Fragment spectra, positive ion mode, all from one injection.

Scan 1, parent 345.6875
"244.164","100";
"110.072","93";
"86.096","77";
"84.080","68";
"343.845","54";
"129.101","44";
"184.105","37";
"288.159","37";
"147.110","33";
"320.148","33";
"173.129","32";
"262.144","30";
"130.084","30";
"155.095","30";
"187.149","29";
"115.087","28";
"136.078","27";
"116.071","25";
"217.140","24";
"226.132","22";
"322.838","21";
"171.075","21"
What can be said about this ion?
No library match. No formula scored well. Low-mass fragments fit 116.071 C5H10NO2+, 115.087 C5H11N2O+, 86.096 C5H12N+, 84.080 C5H10N+. Often a marker: 86.096 (leucine or isoleucine immonium), 84.080 (lysine or pipecolate immonium); isomers are possible. Elutes at 0.9 min.

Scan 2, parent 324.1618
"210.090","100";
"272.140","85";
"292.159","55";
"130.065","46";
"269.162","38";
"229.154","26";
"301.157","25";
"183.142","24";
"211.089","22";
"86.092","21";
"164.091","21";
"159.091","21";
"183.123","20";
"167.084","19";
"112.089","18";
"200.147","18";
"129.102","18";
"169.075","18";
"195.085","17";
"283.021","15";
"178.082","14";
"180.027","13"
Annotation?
Ion formula probably C20H22NO3+. A better scan would help confirm this. Much of the strong signal is not assigned to this ion. Elutes at 0.9 min.

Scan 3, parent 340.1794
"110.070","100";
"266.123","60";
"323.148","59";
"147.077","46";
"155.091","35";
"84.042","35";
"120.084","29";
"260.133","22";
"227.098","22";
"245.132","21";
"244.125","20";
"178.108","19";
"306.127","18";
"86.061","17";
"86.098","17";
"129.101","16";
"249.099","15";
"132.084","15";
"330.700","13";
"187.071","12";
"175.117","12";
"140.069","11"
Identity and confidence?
Ion formula probably C18H22N5O2+. A better scan would help confirm this. Much of the strong signal is not assigned to this ion. Elutes at 0.9 min.

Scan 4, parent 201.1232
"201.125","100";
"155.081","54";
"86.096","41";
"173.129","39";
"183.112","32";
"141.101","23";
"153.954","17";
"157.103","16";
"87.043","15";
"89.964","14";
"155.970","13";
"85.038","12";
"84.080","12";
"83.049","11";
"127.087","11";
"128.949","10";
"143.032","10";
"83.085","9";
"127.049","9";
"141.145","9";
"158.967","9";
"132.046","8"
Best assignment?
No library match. Tentative formulas, best first: C9H17N2O3+ (58% of fragment height). Top candidate: [M+H]+ of C9H16N2O3. If C9H17N2O3+: main product ions: 183.112 C9H15N2O2+, 173.129 C8H17N2O2+, 155.081 C7H11N2O2+, 141.101 C7H13N2O+, 127.087 C6H11N2O+, 87.043 C4H7O2+, 86.096 C5H12N+, 84.080 C5H10N+, 83.085 C6H11+, 83.049 C5H7O+. Precursor loses H2O to 183.112, CO to 173.129, C2H6O to 155.081, C2H4O2 to 141.101. Elutes at 0.9 min.

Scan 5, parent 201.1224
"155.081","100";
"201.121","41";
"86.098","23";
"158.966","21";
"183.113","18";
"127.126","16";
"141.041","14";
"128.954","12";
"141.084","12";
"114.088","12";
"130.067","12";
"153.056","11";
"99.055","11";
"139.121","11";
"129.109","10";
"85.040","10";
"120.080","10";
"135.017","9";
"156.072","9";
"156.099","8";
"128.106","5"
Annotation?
C9H17N2O3+; most likely C9H16N2O3 as [M+H]+. No structure assigned. A better scan would help confirm this. Elutes at 1.0 min.
Annotated peaks: 85.040 C3H5N2O+ | 99.055 C4H7N2O+ | 128.106 C7H14NO+ | 141.041 C6H7NO3+• | 155.081 C7H11N2O2+ | 183.113 C9H15N2O2+ | 201.121 C9H17N2O3+ precursor

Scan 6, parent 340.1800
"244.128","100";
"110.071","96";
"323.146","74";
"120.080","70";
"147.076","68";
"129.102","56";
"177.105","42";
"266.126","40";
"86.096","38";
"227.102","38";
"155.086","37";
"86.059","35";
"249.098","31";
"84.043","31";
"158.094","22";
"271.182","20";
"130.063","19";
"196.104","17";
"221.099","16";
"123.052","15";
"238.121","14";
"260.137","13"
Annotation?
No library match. No formula scored well. Low-mass fragments fit 86.096 C5H12N+, 86.059 C4H8NO+. Often a marker: 86.096 (leucine or isoleucine immonium); isomers are possible. Elutes at 1.0 min.

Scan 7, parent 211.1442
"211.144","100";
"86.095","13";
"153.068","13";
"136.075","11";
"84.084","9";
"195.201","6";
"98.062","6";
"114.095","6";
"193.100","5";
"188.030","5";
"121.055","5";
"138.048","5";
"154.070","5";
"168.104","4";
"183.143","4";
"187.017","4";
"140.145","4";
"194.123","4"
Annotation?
Tentatively Cyclo(proline-leucine), CC(C)CC1NC(=O)C2CCCN2C1=O or a related isomer (C11H18N2O2, [M+H]+). Elutes at 1.0 min.

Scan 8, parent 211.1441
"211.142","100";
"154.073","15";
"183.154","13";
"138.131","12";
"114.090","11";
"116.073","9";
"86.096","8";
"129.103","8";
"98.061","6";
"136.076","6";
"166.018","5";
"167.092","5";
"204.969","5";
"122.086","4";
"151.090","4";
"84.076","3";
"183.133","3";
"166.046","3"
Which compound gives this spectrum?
Tentatively Cyclo(proline-leucine), CC(C)CC1NC(=O)C2CCCN2C1=O or a related isomer (C11H18N2O2, [M+H]+). Elutes at 1.0 min.

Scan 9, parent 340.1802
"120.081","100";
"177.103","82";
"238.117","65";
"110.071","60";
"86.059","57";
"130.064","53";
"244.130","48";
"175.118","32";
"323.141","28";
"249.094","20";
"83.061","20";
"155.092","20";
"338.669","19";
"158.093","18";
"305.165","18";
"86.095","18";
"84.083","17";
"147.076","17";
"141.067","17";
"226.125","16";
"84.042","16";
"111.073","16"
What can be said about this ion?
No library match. No formula scored well. Low-mass fragments fit 86.095 C5H12N+, 86.059 C4H8NO+, 83.061 C4H7N2+. Often a marker: 86.095 (leucine or isoleucine immonium); isomers are possible. Elutes at 1.0 min.

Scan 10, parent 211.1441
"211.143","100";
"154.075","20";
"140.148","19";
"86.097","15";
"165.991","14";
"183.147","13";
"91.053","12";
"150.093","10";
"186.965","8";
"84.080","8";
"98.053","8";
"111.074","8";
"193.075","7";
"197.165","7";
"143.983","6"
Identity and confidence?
C11H19N2O2+; most likely C11H18N2O2 as [M+H]+. No structure assigned. Elutes at 1.0 min.

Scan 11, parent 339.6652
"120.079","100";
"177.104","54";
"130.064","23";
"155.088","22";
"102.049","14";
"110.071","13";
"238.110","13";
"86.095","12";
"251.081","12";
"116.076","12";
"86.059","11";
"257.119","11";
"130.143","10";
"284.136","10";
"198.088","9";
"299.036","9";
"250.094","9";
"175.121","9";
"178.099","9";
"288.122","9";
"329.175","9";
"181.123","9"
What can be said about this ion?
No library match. No formula scored well. Low-mass fragments fit 86.095 C5H12N+, 86.059 C4H8NO+. Elutes at 1.0 min.

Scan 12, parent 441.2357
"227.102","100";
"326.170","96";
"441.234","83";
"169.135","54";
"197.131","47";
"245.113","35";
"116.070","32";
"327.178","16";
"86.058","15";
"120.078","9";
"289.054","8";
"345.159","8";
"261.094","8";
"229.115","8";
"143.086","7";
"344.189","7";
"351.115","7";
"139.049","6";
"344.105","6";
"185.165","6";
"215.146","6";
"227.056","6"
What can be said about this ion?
C20H33N4O7+; most likely C20H32N4O7 as [M+H]+. No structure assigned. Elutes at 1.0 min.
Annotated peaks: 116.070 C5H10NO2+ | 139.049 C6H7N2O2+ | 143.086 C11H11+ | 185.165 C10H21N2O+ | 197.131 C15H17+ | 227.102 C10H15N2O4+ | 229.115 C5H17N4O6+ | 245.113 C10H17N2O5+ | 326.170 C15H24N3O5+ | 441.234 C20H33N4O7+ precursor

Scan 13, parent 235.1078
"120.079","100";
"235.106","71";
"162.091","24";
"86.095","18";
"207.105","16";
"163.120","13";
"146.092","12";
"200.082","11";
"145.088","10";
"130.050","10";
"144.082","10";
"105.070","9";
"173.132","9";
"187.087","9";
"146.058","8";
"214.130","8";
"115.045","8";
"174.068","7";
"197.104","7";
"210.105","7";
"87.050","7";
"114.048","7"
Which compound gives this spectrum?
Composition C12H15N2O3+; not identified further. A better scan would help confirm this. Elutes at 1.0 min.

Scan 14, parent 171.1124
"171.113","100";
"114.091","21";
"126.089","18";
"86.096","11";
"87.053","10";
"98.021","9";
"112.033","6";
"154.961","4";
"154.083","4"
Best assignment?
Composition C8H15N2O2+; not identified further. A better scan would help confirm this. Elutes at 1.0 min.

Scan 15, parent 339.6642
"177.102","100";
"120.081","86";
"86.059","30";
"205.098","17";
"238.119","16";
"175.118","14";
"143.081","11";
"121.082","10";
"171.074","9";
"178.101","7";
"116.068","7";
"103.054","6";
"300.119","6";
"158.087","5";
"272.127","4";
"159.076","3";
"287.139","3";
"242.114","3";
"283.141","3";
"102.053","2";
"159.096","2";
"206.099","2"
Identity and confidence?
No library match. No formula scored well. Low-mass fragments fit 103.054 C8H7+, 86.059 C4H8NO+. Elutes at 1.1 min.

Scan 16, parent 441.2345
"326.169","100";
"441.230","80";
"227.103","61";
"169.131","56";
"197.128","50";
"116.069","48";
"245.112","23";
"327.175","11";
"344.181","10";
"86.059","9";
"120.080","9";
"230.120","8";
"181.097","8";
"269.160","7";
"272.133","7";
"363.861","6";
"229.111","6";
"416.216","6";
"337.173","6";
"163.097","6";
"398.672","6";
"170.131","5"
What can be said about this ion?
C20H33N4O7+; most likely C20H32N4O7 as [M+H]+. No structure assigned. Elutes at 1.1 min.
Annotated peaks: 181.097 C9H13N2O2+ | 197.128 C10H17N2O2+ | 227.103 C10H15N2O4+ | 245.112 C10H17N2O5+ | 326.169 C15H24N3O5+ | 344.181 C15H26N3O6+ | 441.230 C20H33N4O7+ precursor

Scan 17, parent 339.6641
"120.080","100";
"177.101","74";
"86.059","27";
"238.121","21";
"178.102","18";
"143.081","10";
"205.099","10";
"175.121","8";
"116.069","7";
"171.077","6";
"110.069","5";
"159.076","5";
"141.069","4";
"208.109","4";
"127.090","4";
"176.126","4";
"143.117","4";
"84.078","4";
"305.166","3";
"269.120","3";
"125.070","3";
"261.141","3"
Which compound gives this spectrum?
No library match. No formula scored well. Low-mass fragments fit 86.059 C4H8NO+. Elutes at 1.1 min.

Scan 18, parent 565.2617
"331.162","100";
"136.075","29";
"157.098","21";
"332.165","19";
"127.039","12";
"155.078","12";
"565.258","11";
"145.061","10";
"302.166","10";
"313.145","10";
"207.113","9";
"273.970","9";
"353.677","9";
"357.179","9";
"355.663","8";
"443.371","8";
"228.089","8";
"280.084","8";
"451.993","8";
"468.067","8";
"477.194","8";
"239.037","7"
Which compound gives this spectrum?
Ion formula probably C25H37N6O9+. Elutes at 1.1 min.
Structure candidates for C25H36N6O9 [M+H]+, most likely first: CC(NC(=O)C(N)Cc1ccc(O)cc1)C(=O)N1CCCC1C(=O)NC(CCC(N)=O)C(=O)NC(CO)C(=O)O (in silico) (0.10) | none of these (0.90)
Annotated peaks: 127.039 C6H7O3+ | 136.075 C8H10NO+ | 145.061 C5H9N2O3+ | 157.098 C7H13N2O2+ | 207.113 C11H15N2O2+ | 280.084 C19H10N3+ | 357.179 C20H25N2O4+ | 477.194 C22H29N4O8+ | 565.258 C25H37N6O9+ precursor

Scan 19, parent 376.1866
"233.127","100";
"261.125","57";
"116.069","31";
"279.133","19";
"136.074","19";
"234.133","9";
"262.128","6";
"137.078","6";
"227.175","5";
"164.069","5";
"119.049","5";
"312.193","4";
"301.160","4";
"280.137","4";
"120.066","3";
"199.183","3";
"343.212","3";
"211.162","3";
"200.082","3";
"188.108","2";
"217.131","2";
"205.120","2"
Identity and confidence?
[M+H]+ of C19H25N3O5; probably Pro-Tyr-Pro, O=C(NC(Cc1ccc(O)cc1)C(=O)N1CCCC1C(=O)O)C1CCCN1 or a near isomer. Elutes at 1.2 min.
Structure candidates for C19H25N3O5 [M+H]+, most likely first: Pro-Tyr-Pro, O=C(NC(Cc1ccc(O)cc1)C(=O)N1CCCC1C(=O)O)C1CCCN1 (0.72) | none of these (0.28)
Annotated peaks: 116.069 C5H10NO2+ | 119.049 C8H7O+ | 136.074 C8H10NO+ | 164.069 C9H10NO2+ | 233.127 C13H17N2O2+ | 279.133 C14H19N2O4+

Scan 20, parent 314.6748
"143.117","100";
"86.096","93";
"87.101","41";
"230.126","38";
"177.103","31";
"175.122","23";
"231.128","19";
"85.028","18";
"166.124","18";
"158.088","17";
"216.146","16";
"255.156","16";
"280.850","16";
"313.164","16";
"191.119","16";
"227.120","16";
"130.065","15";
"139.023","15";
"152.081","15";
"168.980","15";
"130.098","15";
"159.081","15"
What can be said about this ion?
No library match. No formula scored well. Low-mass fragments fit 86.096 C5H12N+, 85.028 C4H5O2+. Often a marker: 86.096 (leucine or isoleucine immonium); isomers are possible. Elutes at 1.2 min.

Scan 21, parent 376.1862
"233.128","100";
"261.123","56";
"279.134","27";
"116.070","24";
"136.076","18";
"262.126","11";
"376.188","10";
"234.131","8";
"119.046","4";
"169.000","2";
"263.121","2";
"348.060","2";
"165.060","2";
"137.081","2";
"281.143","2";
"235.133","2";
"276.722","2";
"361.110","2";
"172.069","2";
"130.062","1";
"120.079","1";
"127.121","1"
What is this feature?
[M+H]+ of C19H25N3O5; probably Pro-Tyr-Pro, O=C(NC(Cc1ccc(O)cc1)C(=O)N1CCCC1C(=O)O)C1CCCN1 or a near isomer. Elutes at 1.2 min.
Structure candidates for C19H25N3O5 [M+H]+, most likely first: Pro-Tyr-Pro, O=C(NC(Cc1ccc(O)cc1)C(=O)N1CCCC1C(=O)O)C1CCCN1 (0.73) | none of these (0.27)
Annotated peaks: 116.070 C5H10NO2+ | 136.076 C8H10NO+ | 233.128 C13H17N2O2+ | 261.123 C14H17N2O3+ | 279.134 C14H19N2O4+ | 376.188 C19H26N3O5+ precursor

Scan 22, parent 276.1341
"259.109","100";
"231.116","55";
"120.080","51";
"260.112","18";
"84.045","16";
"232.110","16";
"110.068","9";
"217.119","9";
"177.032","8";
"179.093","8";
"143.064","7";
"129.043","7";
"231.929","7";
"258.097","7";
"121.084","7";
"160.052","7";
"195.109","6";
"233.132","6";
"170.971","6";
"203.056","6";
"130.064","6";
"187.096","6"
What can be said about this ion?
Tentatively Cyclo(S-Phe-S-Gln), NC(=O)CCC1NC(=O)C(Cc2ccccc2)NC1=O or a related isomer (C14H17N3O3, [M+H]+). Class: Carboxylic acids and derivatives. Elutes at 1.2 min.
Structure candidates for C14H17N3O3 [M+H]+, most likely first: Cyclo(S-Phe-S-Gln), NC(=O)CCC1NC(=O)C(Cc2ccccc2)NC1=O (0.60) | none of these (0.40)
Annotated peaks: 84.045 C4H6NO+ | 130.064 C9H8N+ | 259.109 C14H15N2O3+

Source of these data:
Organism listed for the study: Homo sapiens
MS platform: maXis
Study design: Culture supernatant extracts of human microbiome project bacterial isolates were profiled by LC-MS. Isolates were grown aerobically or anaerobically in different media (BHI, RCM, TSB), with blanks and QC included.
Run details: extract: SPE, 100% methanol elution; setting: aerobic; medium: brain heart infusion broth; strain: Klebsiella oxytoca MIT 10-5246; method: C18 reverse phase, positive ESI, maXis Impact HD; material: culture supernatant
Study: HMP cultures full set
Tags: bacteria, cultures, gut
Accession: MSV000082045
